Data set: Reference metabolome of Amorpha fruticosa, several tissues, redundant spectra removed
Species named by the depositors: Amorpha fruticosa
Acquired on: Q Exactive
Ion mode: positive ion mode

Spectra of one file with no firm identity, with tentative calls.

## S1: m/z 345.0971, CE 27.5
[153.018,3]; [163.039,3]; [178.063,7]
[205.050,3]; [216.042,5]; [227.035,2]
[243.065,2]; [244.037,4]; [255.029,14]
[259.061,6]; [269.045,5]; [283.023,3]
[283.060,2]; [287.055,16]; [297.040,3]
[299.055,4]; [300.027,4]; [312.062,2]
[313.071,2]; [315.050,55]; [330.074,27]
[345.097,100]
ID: Tentatively 7-demethylrobustigenin, COc1cc(OC)c(-c2coc3cc(O)cc(O)c3c2=O)cc1OC or a related isomer (C18H16O7, [M+H]+).
Assigned peaks: 153.018 C7H5O4+ loss of C11H12O3 | 163.039 C9H7O3+ loss of C9H10O4 | 178.063 C10H10O3+• | 205.050 C11H9O4+ loss of C7H8O3 | 227.035 C13H7O4+ loss of C5H10O3 | 259.061 C14H11O5+ loss of C4H6O2 | 269.045 C15H9O5+ loss of C3H8O2 | 287.055 C15H11O6+ loss of C3H6O | 297.040 C16H9O6+ loss of C2H8O | 299.055 C16H11O6+ loss of C2H6O | 313.071 C17H13O6+ loss of CH4O | 315.050 C16H11O7+ loss of C2H6 | 330.074 C17H14O7+• | 345.097 precursor
Candidates for C18H16O7 [M+H]+, with the chance of each: 42% 7-demethylrobustigenin, COc1cc(OC)c(-c2coc3cc(O)cc(O)c3c2=O)cc1OC | 58% other

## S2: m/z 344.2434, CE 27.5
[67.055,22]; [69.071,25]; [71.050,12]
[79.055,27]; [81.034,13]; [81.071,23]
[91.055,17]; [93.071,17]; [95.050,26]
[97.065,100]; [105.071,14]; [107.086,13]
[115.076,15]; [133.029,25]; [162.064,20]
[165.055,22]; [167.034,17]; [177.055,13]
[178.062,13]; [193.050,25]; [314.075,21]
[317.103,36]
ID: Best ion formula, uncertain: C18H34NO5+.
Assigned peaks: 67.055 C5H7+ | 69.071 C5H9+ | 71.050 C4H7O+ | 79.055 C6H7+ | 81.034 C5H5O+ | 81.071 C6H9+ | 91.055 C7H7+ | 93.071 C7H9+ | 95.050 C6H7O+ | 97.065 C6H9O+ | 105.071 C8H9+ | 107.086 C8H11+ | 115.076 C6H11O2+ | 133.029 C8H5O2+ | 165.055 C9H9O3+ loss of C9H25NO2 | 167.034 C8H7O4+ loss of C10H27NO | 177.055 C10H9O3+ loss of C8H25NO2 | 178.062 C10H10O3+•

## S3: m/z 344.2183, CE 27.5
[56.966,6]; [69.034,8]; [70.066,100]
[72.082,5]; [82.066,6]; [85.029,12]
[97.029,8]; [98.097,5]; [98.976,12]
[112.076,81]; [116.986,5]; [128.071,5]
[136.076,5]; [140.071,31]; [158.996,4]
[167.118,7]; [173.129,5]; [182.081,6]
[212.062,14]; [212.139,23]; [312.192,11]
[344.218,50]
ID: Losses from the precursor: CH4O to 312.192. Fragments with one fitting formula: 167.118 C9H15N2O+, 140.071 C7H10NO2+, 112.076 C6H10NO+. Formula: undetermined. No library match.

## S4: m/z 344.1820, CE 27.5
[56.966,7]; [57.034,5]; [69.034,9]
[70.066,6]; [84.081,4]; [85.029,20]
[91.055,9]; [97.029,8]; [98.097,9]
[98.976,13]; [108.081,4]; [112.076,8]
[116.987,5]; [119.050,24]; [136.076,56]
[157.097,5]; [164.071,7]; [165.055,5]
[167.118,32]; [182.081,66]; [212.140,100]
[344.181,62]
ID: Losses from the precursor: C5H8O4 to 212.140. Fragments with one fitting formula: 167.118 C9H15N2O+, 157.097 C7H13N2O2+, 136.076 C8H10NO+, 112.076 C6H10NO+, 98.097 C6H12N+, 97.029 C5H5O2+. Possible markers: 136.076 (tyrosine immonium). Ranked ion formulas (unconfirmed): C15H26N3O6+, score 0.46. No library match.

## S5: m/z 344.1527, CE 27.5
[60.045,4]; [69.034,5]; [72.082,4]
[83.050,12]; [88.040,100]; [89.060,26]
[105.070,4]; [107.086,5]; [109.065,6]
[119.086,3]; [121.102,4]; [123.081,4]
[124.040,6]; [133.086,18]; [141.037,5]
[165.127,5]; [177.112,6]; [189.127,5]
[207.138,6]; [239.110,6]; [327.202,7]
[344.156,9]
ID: Fragments with one fitting formula: 133.086 C6H13O3+, 124.040 C6H6NO2+, 109.065 C7H9O+, 107.086 C8H11+. Possible markers: 133.086 (polyethylene glycol unit). Formula: undetermined. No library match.

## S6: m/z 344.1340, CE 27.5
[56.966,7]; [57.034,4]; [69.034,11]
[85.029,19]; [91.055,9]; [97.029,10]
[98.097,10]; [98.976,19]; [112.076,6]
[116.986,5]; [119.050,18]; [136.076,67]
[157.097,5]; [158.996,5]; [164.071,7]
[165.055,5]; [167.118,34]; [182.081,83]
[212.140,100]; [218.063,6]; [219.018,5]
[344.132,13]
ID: Best ion formula, uncertain: C15H22NO8+.
Assigned peaks: 57.034 C3H5O+ | 69.034 C4H5O+ | 85.029 C4H5O2+ | 91.055 C7H7+ | 97.029 C5H5O2+ | 98.097 C6H12N+ | 112.076 C6H10NO+ | 119.050 C8H7O+ | 136.076 C8H10NO+ | 164.071 C9H10NO2+ loss of C6H12O6 | 165.055 C9H9O3+ loss of C6H13NO5 | 182.081 C9H12NO3+ loss of C6H10O5 | 344.132 precursor
Candidates for C15H21NO8 [M+H]+, with the chance of each: 32% beta-Glucopyranosyl-O-tyrosine, NC(Cc1ccc(OC2OC(CO)C(O)C(O)C2O)cc1)C(=O)O | 68% other

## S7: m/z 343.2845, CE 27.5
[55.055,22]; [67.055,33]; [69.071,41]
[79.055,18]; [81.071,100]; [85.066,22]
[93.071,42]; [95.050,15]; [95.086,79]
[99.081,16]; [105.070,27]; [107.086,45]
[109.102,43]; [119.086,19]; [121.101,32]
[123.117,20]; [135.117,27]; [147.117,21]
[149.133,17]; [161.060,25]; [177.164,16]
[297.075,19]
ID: C20H39O4+; most likely C20H38O4 as [M+H]+. No structure assigned.
Assigned peaks: 55.055 C4H7+ | 67.055 C5H7+ | 69.071 C5H9+ | 79.055 C6H7+ | 81.071 C6H9+ | 85.066 C5H9O+ | 93.071 C7H9+ | 95.050 C6H7O+ | 95.086 C7H11+ | 99.081 C6H11O+ | 105.070 C8H9+ | 107.086 C8H11+ | 109.102 C8H13+ | 119.086 C9H11+ | 121.101 C9H13+ | 123.117 C9H15+ | 135.117 C10H15+ | 147.117 C11H15+ loss of C9H24O4 | 149.133 C11H17+ loss of C9H22O4 | 177.164 C13H21+ loss of C7H18O4

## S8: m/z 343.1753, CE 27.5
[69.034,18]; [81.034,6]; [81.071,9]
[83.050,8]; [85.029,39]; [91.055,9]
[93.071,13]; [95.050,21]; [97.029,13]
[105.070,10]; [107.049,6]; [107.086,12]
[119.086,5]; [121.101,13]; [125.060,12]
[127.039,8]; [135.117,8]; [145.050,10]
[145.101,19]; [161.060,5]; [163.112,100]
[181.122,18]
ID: C17H27O7+; most likely C17H26O7 as [M+H]+. No structure assigned.
Assigned peaks: 69.034 C4H5O+ | 81.034 C5H5O+ | 81.071 C6H9+ | 83.050 C5H7O+ | 85.029 C4H5O2+ | 91.055 C7H7+ | 93.071 C7H9+ | 95.050 C6H7O+ | 97.029 C5H5O2+ | 105.070 C8H9+ | 107.049 C7H7O+ | 107.086 C8H11+ | 119.086 C9H11+ | 121.101 C9H13+ | 125.060 C7H9O2+ | 127.039 C6H7O3+ | 135.117 C10H15+ | 145.050 C6H9O4+ loss of C11H18O3 | 145.101 C11H13+ loss of C6H14O7 | 161.060 C10H9O2+ loss of C7H18O5 | 163.112 C11H15O+ loss of C6H12O6 | 181.122 C11H17O2+ loss of C6H10O5
Candidates for C17H26O7 [M+H]+, with the chance of each: 13% Jasmolone glucoside, CCC=CCC1=C(C)C(OC2OC(CO)C(O)C(O)C2O)CC1=O | 87% other

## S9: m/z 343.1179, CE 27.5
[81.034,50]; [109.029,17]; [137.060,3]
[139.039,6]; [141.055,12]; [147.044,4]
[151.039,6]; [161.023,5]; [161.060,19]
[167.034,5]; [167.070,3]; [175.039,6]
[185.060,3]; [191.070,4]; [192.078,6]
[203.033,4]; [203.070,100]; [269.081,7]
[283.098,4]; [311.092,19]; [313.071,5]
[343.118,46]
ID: C19H19O6+; most likely C19H18O6 as [M+H]+. No structure assigned.
Assigned peaks: 81.034 C5H5O+ | 109.029 C6H5O2+ | 139.039 C7H7O3+ | 141.055 C7H9O3+ | 147.044 C9H7O2+ loss of C10H12O4 | 151.039 C8H7O3+ loss of C11H12O3 | 161.023 C9H5O3+ loss of C10H14O3 | 161.060 C10H9O2+ loss of C9H10O4 | 167.034 C8H7O4+ loss of C11H12O2 | 175.039 C10H7O3+ loss of C9H12O3 | 203.070 C12H11O3+ loss of C7H8O3 | 269.081 C16H13O4+ loss of C3H6O2 | 311.092 C18H15O5+ loss of CH4O | 313.071 C17H13O6+ loss of C2H6 | 343.118 precursor

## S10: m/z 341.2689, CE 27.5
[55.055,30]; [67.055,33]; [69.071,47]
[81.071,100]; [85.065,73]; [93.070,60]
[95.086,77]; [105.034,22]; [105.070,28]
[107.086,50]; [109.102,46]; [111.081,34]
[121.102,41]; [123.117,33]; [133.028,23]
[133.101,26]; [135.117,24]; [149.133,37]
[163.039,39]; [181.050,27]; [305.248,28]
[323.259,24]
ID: C20H37O4+; most likely C20H36O4 as [M+H]+. No structure assigned.
Assigned peaks: 55.055 C4H7+ | 67.055 C5H7+ | 69.071 C5H9+ | 81.071 C6H9+ | 85.065 C5H9O+ | 93.070 C7H9+ | 95.086 C7H11+ | 105.034 C7H5O+ | 105.070 C8H9+ | 107.086 C8H11+ | 109.102 C8H13+ | 111.081 C7H11O+ | 121.102 C9H13+ | 123.117 C9H15+ | 133.101 C10H13+ | 135.117 C10H15+ | 149.133 C11H17+ loss of C9H20O4 | 305.248 C20H33O2+ loss of 2 H2O | 323.259 C20H35O3+ loss of H2O

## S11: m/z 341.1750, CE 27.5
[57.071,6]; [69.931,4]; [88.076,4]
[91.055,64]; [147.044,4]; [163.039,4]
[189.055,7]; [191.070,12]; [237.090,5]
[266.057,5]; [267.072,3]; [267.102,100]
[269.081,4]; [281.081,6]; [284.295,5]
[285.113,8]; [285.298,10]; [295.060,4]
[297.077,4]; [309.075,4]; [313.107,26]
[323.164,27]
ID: Tentatively COc1cc(CCc2ccccc2)c(C(=O)O)c(O)c1CC=C(C)C or a related isomer (C21H24O4, [M+H]+).
Assigned peaks: 57.071 C4H9+ | 91.055 C7H7+ | 189.055 C11H9O3+ loss of C10H16O | 191.070 C11H11O3+ loss of C10H14O | 267.102 C17H15O3+ loss of C4H10O | 269.081 C16H13O4+ loss of C5H12 | 285.113 C17H17O4+ loss of C4H8 | 323.164 C21H23O3+ loss of H2O
Candidates for C21H24O4 [M+H]+, with the chance of each: 46% COc1cc(CCc2ccccc2)c(C(=O)O)c(O)c1CC=C(C)C | 12% COc1c(CC=C(C)C)c(O)cc(CCc2ccccc2)c1C(=O)O | 42% other

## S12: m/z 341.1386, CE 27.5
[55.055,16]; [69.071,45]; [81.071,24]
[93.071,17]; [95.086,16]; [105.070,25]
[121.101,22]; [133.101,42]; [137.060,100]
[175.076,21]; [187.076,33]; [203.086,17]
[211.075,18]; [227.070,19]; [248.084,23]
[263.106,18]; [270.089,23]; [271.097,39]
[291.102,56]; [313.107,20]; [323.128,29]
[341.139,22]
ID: Likely pinoresinol, COc1cc(C2OCC3C(c4ccc(O)c(OC)c4)OCC23)ccc1O (C20H22O6, [M+H-H2O]+).
Assigned peaks: 55.055 C4H7+ | 69.071 C5H9+ | 81.071 C6H9+ | 93.071 C7H9+ | 95.086 C7H11+ | 105.070 C8H9+ | 121.101 C9H13+ | 133.101 C10H13+ | 137.060 C8H9O2+ | 175.076 C11H11O2+ loss of C9H10O3 | 187.076 C12H11O2+ loss of C8H10O3 | 203.086 C16H11+ loss of C4H10O5 | 211.075 C14H11O2+ loss of C6H10O3 | 227.070 C14H11O3+ loss of C6H10O2 | 248.084 C17H12O2+• | 263.106 C18H15O2+ loss of C2H6O3 | 270.089 C16H14O4+• | 271.097 C16H15O4+ loss of C4H6O | 291.102 C19H15O3+ loss of CH6O2 | 313.107 C18H17O5+ loss of C2H4 | 323.128 C20H19O4+ loss of H2O | 341.139 precursor
Candidates for C20H22O6 [M+H-H2O]+, with the chance of each: 78% pinoresinol, COc1cc(C2OCC3C(c4ccc(O)c(OC)c4)OCC23)ccc1O | 7% COc1ccc(C2OCC3C(c4ccc(O)c(OC)c4)OCC23)cc1O | 5% COc1ccc(C2OCC3C(c4ccc(OC)c(O)c4)OCC23)cc1O | 10% other

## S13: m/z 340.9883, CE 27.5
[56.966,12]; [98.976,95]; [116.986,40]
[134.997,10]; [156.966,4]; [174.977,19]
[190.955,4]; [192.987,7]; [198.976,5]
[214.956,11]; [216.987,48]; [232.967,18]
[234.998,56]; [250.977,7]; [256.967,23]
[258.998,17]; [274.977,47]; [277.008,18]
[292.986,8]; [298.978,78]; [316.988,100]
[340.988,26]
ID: Reads as inorganic or metal-containing ion.

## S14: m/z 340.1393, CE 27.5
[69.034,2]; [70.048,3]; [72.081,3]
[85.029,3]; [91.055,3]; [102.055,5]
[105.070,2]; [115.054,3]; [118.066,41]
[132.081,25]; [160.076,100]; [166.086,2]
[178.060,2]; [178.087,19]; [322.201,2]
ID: C16H22NO7+; most likely C16H21NO7 as [M+H]+. No structure assigned.
Assigned peaks: 102.055 C4H8NO2+ | 118.066 C8H8N+ | 132.081 C9H10N+ | 160.076 C10H10NO+ loss of C6H12O6 | 178.087 C10H12NO2+ loss of C6H10O5
Candidates for C16H21NO7 [M+H]+, with the chance of each: 14% OCC1OC(N2c3ccccc3C3(O)CCOC23)C(O)C(O)C1O | 14% OCC1OC(OC23CCOC2Nc2ccccc23)C(O)C(O)C1O (in silico) | 72% other

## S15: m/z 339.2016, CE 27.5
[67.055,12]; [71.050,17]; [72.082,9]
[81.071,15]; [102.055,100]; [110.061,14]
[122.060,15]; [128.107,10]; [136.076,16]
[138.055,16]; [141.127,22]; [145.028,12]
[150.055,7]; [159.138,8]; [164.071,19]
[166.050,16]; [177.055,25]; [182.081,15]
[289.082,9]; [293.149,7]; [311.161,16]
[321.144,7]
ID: Fragments with one fitting formula: 159.138 C9H19O2+, 141.127 C9H17O+, 138.055 C7H8NO2+, 136.076 C8H10NO+, 128.107 C7H14NO+, 122.060 C7H8NO+, 110.061 C6H8NO+, 102.055 C4H8NO2+. Possible markers: 136.076 (tyrosine immonium). Formula: undetermined. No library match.

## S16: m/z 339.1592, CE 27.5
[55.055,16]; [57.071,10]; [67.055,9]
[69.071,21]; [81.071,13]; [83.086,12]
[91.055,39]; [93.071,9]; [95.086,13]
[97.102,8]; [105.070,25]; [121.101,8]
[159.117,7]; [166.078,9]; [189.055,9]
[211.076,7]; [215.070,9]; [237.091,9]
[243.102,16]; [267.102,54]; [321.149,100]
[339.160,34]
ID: Losses from the precursor: H2O to 321.149. Fragments with one fitting formula: 159.117 C12H15+, 121.101 C9H13+, 105.070 C8H9+, 97.102 C7H13+, 95.086 C7H11+. Formula: undetermined. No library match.

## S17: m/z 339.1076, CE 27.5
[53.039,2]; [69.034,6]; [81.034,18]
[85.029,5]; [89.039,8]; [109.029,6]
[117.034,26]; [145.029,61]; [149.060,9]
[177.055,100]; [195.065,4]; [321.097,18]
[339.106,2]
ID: Tentatively HY-N2723, COc1cc(C=CC(=O)OCC2OC(O)C(O)C(O)C2O)ccc1O or a related isomer (C16H20O9, [M+H-H2O]+).
Assigned peaks: 69.034 C4H5O+ | 81.034 C5H5O+ | 85.029 C4H5O2+ | 89.039 C7H5+ | 109.029 C6H5O2+ | 117.034 C8H5O+ | 145.029 C9H5O2+ loss of C7H14O6 | 149.060 C9H9O2+ loss of C7H10O6 | 177.055 C10H9O3+ loss of C6H10O5 | 321.097 C16H17O7+ loss of H2O | 339.106 precursor
Candidates for C16H20O9 [M+H-H2O]+, with the chance of each: 19% HY-N2723, COc1cc(C=CC(=O)OCC2OC(O)C(O)C(O)C2O)ccc1O | 14% Feruloyl Hexoside, COc1cc(C=CC(=O)OC2OC(CO)C(O)C(O)C2O)ccc1O | 67% other

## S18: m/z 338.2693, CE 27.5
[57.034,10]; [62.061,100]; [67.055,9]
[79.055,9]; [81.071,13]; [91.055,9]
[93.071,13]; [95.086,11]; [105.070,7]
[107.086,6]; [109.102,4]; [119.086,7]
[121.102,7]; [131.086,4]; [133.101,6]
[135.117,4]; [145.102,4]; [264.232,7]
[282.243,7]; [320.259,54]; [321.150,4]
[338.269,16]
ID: Tentatively the lipid NAE 18:3;O (C20H35NO3, [M+H]+).
Assigned peaks: 57.034 C3H5O+ | 62.061 C2H8NO+ | 67.055 C5H7+ | 79.055 C6H7+ | 81.071 C6H9+ | 91.055 C7H7+ | 93.071 C7H9+ | 95.086 C7H11+ | 105.070 C8H9+ | 107.086 C8H11+ | 109.102 C8H13+ | 119.086 C9H11+ | 121.102 C9H13+ | 131.086 C10H11+ | 133.101 C10H13+ | 135.117 C10H15+ | 145.102 C11H13+ loss of C9H23NO3 | 264.232 C17H30NO+ loss of C3H6O2 | 282.243 C17H32NO2+ loss of C3H4O | 320.259 C20H34NO2+ loss of H2O | 338.269 precursor

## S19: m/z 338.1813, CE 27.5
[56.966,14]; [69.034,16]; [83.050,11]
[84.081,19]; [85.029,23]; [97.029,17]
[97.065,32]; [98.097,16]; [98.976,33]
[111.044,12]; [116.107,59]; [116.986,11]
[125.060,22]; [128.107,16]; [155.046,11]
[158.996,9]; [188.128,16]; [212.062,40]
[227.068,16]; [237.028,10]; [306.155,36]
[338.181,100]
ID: Losses from the precursor: CH4O to 306.155. Fragments with one fitting formula: 128.107 C7H14NO+, 125.060 C7H9O2+, 116.107 C6H14NO+, 111.044 C6H7O2+, 98.097 C6H12N+, 97.065 C6H9O+, 97.029 C5H5O2+. Formula: undetermined. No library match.

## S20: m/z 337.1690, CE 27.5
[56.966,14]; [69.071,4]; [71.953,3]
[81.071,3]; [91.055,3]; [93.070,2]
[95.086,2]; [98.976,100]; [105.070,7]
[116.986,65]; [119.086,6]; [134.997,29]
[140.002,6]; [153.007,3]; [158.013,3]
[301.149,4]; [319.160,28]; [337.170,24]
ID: Fragments with one fitting formula: 119.086 C9H11+, 105.070 C8H9+. Formula: undetermined. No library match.

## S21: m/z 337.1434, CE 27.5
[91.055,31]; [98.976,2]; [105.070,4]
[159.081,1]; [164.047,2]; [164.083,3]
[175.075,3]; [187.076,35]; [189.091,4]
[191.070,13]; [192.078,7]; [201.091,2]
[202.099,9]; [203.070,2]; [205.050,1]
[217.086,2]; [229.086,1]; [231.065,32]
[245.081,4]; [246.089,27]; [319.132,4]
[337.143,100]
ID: C21H21O4+; most likely C21H20O4 as [M+H]+. No structure assigned.
Assigned peaks: 91.055 C7H7+ | 105.070 C8H9+ | 175.075 C11H11O2+ loss of C10H10O2 | 187.076 C12H11O2+ loss of C9H10O2 | 189.091 C12H13O2+ loss of C9H8O2 | 191.070 C11H11O3+ loss of C10H10O | 192.078 C11H12O3+• | 201.091 C13H13O2+ loss of C8H8O2 | 202.099 C13H14O2+• | 203.070 C12H11O3+ loss of C9H10O | 217.086 C13H13O3+ loss of C8H8O | 231.065 C13H11O4+ loss of C8H10 | 245.081 C14H13O4+ loss of C7H8 | 246.089 C14H14O4+• | 337.143 precursor

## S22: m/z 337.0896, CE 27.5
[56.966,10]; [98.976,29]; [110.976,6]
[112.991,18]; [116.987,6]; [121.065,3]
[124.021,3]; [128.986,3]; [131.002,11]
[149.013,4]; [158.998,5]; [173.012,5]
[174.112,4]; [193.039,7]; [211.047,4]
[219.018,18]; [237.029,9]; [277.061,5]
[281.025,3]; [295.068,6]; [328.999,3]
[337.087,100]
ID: Reads as calcium adduct ion (CaC8H22N2O8Na+).
